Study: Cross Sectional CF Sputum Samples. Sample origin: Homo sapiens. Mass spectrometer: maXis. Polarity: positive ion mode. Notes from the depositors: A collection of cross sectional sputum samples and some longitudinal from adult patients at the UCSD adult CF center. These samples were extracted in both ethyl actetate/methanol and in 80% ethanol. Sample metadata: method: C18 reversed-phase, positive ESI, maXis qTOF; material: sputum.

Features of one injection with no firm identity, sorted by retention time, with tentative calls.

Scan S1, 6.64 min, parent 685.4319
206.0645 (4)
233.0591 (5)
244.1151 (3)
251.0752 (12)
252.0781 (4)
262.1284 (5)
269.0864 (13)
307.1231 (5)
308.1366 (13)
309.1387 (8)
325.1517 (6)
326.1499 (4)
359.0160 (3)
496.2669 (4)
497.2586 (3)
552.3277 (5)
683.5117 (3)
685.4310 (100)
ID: Tentative composition C42H63NaO4P+. Another ion of the same compound would help confirm this.

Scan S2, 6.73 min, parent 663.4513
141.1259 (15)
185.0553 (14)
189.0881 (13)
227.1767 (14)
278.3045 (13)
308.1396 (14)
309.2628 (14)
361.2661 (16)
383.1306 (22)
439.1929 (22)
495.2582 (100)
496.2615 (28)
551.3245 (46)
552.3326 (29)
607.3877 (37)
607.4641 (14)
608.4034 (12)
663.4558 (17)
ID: Ion formula C42H64O4P+; adduct and structure open. A better scan would help confirm this. Much of the strong signal is not assigned to this ion.

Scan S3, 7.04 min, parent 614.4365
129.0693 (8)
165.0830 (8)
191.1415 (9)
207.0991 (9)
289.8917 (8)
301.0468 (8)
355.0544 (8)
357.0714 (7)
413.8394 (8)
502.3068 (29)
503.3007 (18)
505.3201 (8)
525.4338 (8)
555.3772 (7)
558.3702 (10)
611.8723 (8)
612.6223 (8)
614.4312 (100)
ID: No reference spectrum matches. No formula scored well. Low-mass fragments fit 129.0693 C10H9+.

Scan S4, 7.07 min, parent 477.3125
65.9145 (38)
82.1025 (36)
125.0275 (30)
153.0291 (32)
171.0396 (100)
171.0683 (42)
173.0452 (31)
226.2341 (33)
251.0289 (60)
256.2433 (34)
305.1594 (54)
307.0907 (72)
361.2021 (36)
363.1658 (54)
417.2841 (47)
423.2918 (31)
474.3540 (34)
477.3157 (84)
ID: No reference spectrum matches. No formula scored well. Low-mass fragments fit 171.0396 C6H7N2O4+, 153.0291 C6H5N2O3+.
